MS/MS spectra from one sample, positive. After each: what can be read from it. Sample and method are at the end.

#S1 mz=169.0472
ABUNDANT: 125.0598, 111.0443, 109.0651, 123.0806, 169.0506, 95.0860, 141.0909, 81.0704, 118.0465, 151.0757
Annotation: Unknown. RT 1.0 min.

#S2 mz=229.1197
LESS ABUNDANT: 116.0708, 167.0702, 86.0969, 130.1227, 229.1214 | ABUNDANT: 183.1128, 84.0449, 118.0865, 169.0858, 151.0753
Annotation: Fragments with one fitting formula: 118.0865 C5H12NO2+, 116.0708 C5H10NO2+, 86.0969 C5H12N+, 84.0449 C4H6NO+. RT 1.0 min.

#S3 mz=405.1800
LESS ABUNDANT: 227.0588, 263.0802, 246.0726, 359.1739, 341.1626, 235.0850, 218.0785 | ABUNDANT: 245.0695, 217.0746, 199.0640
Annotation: Formula candidates: C16H29N4O6S+, score 0.08. RT 1.0 min.

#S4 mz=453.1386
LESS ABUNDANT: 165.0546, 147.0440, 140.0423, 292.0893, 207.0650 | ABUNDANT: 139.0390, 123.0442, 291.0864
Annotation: [M+H]+ of C21H24O11; a weak lead is Catechin 7-O-glucopyranoside, OCC1OC(Oc2cc(O)c3c(c2)OC(c2ccc(O)c(O)c2)C(O)C3)C(O)C(O)C1O or something close to it. Likely class: Flavonoids. RT 1.0 min.
Structure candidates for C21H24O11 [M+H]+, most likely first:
- Catechin 7-O-glucopyranoside, OCC1OC(Oc2cc(O)c3c(c2)OC(c2ccc(O)c(O)c2)C(O)C3)C(O)C(O)C1O 50%
- Catechin-5-O-glucoside, OCC1OC(Oc2cc(O)cc3c2CC(O)C(c2ccc(O)c(O)c2)O3)C(O)C(O)C1O 17%
- Catechin 4'-O-glucopyranoside, OCC1OC(Oc2ccc(C3Oc4cc(O)cc(O)c4CC3O)cc2O)C(O)C(O)C1O 7%
- Catechin 3'-glucoside, OCC1OC(Oc2cc(C3Oc4cc(O)cc(O)c4CC3O)ccc2O)C(O)C(O)C1O 5%
- other 21%
Peaks:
- 291.0864: C15H15O6+
- 207.0650: C11H11O4+
- 165.0546: C9H9O3+
- 147.0440: C9H7O2+
- 139.0390: C7H7O3+
- 123.0442: C7H7O2+

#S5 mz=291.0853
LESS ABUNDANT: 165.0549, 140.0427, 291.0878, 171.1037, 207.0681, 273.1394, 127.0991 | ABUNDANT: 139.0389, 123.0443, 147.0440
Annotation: [M+H]+ of C15H14O6; best candidate, uncertain: epicatechin, Oc1cc(O)c2c(c1)OC(c1ccc(O)c(O)c1)C(O)C2. This scan alone may not settle the call. RT 1.0 min.
Structure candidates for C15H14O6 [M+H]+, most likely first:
- epicatechin, Oc1cc(O)c2c(c1)OC(c1ccc(O)c(O)c1)C(O)C2 57%
- Oc1cc(O)c(CC2OC2c2ccc(O)c(O)c2)c(O)c1 3%
- 2-(2,3-dihydroxyphenyl)-3,4-dihydro-2H-chromene-3,5,7-triol, Oc1cc(O)c2c(c1)OC(c1cccc(O)c1O)C(O)C2 3%
- other 37%
Peaks:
- 291.0878: precursor
- 165.0549: C9H9O3+
- 147.0440: C9H7O2+
- 139.0389: C7H7O3+
- 123.0443: C7H7O2+

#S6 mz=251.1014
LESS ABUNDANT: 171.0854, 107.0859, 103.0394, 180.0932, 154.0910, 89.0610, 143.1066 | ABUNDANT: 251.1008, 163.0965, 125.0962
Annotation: Best ion formula, uncertain: C10H16N2NaO4+. This scan alone may not settle the call. RT 1.0 min.

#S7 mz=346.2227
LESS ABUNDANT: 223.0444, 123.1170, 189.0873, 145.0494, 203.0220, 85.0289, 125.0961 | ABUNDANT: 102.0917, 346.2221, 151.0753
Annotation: C17H32NO6+; most likely C17H31NO6 as [M+H]+. No structure assigned. This scan alone may not settle the call. RT 1.0 min.
Structure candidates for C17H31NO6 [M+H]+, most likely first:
- CC1(C)CC(O)CC(C)(C)N1CCOC(=O)CCC(=O)OCCO (in silico) 15%
- COC(=O)CC(OCCN1C(C)(C)CC(O)CC1(C)C)C(=O)OC 4%
- other 81%
Peaks:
- 346.2221: precursor
- 151.0753: C9H11O2+
- 145.0494: C6H9O4+
- 123.1170: C9H15+
- 102.0917: C5H12NO+
- 85.0289: C4H5O2+

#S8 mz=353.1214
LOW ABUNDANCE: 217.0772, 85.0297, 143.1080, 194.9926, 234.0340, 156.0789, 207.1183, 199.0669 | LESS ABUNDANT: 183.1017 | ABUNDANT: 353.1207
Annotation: Best ion formula, uncertain: C15H22NaO8+. This scan alone may not settle the call. RT 1.0 min.

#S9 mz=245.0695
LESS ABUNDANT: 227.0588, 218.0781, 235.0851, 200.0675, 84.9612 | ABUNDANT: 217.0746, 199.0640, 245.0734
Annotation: Reads as metal adduct ion. RT 1.0 min.

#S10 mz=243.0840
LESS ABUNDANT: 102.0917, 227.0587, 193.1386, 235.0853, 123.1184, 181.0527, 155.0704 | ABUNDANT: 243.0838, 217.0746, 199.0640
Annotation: The ion is C9H16NaO6+. Another ion of the same compound would help confirm this. Some main peaks are unassigned, so the spectrum may be mixed. RT 1.0 min.

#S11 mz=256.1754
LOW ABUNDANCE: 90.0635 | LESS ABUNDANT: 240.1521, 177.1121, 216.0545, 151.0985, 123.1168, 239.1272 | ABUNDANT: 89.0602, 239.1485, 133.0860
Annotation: Likely pentaethylene glycol, OCCOCCOCCOCCOCCO (C10H22O6, [M+NH4]+). Likely class: Organooxygen compounds. RT 1.1 min.
Structure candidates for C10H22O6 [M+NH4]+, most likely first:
- pentaethylene glycol, OCCOCCOCCOCCOCCO 88%
- other 12%
Peaks:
- 239.1485: C10H23O6+ (NH3 lost)
- 177.1121: C8H17O4+ (C2H9NO2 lost)
- 133.0860: C6H13O3+
- 123.1168: C9H15+
- 89.0602: C4H9O2+

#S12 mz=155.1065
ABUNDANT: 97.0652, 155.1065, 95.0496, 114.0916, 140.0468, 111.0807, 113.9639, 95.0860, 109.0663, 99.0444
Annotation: C9H15O2+; most likely C9H14O2 as [M+H]+. No structure assigned. RT 1.1 min.
Peaks:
- 155.1065: precursor
- 111.0807: C7H11O+ (C2H4O lost)
- 99.0444: C5H7O2+ (C4H8 lost)
- 97.0652: C6H9O+ (C3H6O lost)
- 95.0860: C7H11+ (C2H4O2 lost)
- 95.0496: C6H7O+ (C3H8O lost)

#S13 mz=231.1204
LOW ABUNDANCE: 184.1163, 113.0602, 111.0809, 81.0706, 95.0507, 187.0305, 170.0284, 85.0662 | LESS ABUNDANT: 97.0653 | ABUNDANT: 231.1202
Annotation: The ion is C9H20NaO5+. Another ion of the same compound would help confirm this. RT 1.1 min.

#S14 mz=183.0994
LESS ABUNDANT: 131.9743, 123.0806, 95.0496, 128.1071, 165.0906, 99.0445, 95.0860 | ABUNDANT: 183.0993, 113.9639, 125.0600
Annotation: Fragments with one fitting formula: 125.0600 C7H9O2+. RT 1.1 min.

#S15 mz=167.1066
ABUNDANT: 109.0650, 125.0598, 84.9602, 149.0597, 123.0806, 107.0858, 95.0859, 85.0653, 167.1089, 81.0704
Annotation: Precursor loses C3H6 to 125.0598, C2H4O2 to 107.0858. Fragments with one fitting formula: 109.0650 C7H9O+, 107.0858 C8H11+, 95.0859 C7H11+, 85.0653 C5H9O+, 81.0704 C6H9+. RT 1.1 min.

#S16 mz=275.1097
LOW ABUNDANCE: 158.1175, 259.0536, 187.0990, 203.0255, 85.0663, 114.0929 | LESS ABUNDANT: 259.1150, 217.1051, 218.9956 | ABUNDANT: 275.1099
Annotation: Best ion formula, uncertain: C10H20NaO7+. This scan alone may not settle the call. RT 1.1 min.

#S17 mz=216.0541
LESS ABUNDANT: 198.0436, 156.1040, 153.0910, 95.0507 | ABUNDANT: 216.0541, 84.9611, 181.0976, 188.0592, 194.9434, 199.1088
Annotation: Precursor loses H2O to 198.0436, CO to 188.0592. RT 1.1 min.

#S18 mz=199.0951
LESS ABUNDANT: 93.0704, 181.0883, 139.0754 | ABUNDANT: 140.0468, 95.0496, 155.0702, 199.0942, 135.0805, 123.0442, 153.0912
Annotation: C10H15O4+; most likely C10H14O4 as [M+H]+. No structure assigned. This scan alone may not settle the call. RT 1.1 min.
Peaks:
- 155.0702: C8H11O3+ (C2H4O lost)
- 153.0912: C9H13O2+ (CH2O2 lost)
- 140.0468: C7H8O3+•
- 139.0754: C8H11O2+ (C2H4O2 lost)
- 123.0442: C7H7O2+ (C3H8O2 lost)
- 95.0496: C6H7O+
- 93.0704: C7H9+

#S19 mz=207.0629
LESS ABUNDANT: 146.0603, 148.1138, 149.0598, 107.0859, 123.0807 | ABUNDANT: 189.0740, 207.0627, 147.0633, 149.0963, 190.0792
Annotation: The ion is C9H12NaO4+. Another ion of the same compound would help confirm this. Some main peaks are unassigned, so the spectrum may be mixed. RT 1.1 min.

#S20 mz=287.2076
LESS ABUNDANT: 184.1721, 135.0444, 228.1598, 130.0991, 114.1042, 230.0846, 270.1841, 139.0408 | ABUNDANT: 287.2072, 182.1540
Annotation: Best ion formula, uncertain: C13H27N4O3+. RT 1.1 min.
Peaks:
- 287.2072: precursor
- 228.1598: C12H22NO3+ (CH5N3 lost)
- 182.1540: C11H20NO+
- 135.0444: C8H7O2+

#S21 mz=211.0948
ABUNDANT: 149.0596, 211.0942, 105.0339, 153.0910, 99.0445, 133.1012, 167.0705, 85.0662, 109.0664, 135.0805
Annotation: Best ion formula, uncertain: C9H16NaO4+. This spectrum alone may not be enough to confirm it. RT 1.1 min.

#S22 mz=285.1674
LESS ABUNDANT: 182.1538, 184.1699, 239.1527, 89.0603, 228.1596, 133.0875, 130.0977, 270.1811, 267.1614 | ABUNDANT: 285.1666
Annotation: Fragments with one fitting formula: 130.0977 C5H12N3O+, 89.0603 C4H9O2+. RT 1.1 min.

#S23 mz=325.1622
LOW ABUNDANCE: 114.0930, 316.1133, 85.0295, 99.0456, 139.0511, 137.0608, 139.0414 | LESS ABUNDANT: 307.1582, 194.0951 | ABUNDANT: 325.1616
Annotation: Best ion formula, uncertain: C15H26NaO6+. This scan alone may not settle the call. RT 1.2 min.

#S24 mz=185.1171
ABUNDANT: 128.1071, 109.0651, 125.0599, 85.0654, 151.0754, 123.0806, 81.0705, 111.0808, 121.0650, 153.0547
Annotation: C10H17O3+; most likely C10H16O3 as [M+H]+. No structure assigned. RT 1.2 min.
Peaks:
- 151.0754: C9H11O2+ (CH6O lost)
- 125.0599: C7H9O2+ (C3H8O lost)
- 121.0650: C8H9O+ (C2H8O2 lost)
- 111.0808: C7H11O+ (C3H6O2 lost)
- 109.0651: C7H9O+ (C3H8O2 lost)
- 85.0654: C5H9O+
- 81.0705: C6H9+

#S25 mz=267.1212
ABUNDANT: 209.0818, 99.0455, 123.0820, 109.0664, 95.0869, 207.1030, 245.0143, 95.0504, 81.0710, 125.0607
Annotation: Fragments with one fitting formula: 125.0607 C7H9O2+. RT 1.2 min.

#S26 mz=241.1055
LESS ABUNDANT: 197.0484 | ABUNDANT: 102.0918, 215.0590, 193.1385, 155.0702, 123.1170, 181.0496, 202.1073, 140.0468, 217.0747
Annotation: Fragments with one fitting formula: 123.1170 C9H15+, 102.0918 C5H12NO+. RT 1.2 min.

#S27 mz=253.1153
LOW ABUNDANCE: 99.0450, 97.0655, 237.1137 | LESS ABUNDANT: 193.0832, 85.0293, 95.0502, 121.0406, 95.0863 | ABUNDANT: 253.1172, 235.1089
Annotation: Fragments with one fitting formula: 99.0450 C5H7O2+, 97.0655 C6H9O+, 95.0863 C7H11+, 85.0293 C4H5O2+. RT 1.2 min.

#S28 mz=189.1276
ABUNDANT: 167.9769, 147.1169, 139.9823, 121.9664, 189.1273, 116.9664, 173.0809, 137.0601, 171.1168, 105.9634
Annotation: Best ion formula, uncertain: C13H17O+. This scan alone may not settle the call. Some main peaks are unassigned, so the spectrum may be mixed. RT 1.2 min.

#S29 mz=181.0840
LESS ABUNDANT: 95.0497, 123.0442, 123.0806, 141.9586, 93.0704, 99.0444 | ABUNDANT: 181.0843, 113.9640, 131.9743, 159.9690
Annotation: Best ion formula, uncertain: C8H14NaO3+. This spectrum alone may not be enough to confirm it. RT 1.2 min.

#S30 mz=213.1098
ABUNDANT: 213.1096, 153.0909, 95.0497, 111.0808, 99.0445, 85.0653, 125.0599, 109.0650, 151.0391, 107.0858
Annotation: Fragments with one fitting formula: 85.0653 C5H9O+. RT 1.2 min.

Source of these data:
Listed for the study as a whole: Homo sapiens, environmental samples
MS platform: Orbitrap (Q-Exactive)
Study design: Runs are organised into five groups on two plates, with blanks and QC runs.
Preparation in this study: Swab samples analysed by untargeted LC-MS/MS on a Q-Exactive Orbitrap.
Material: swab
Accession: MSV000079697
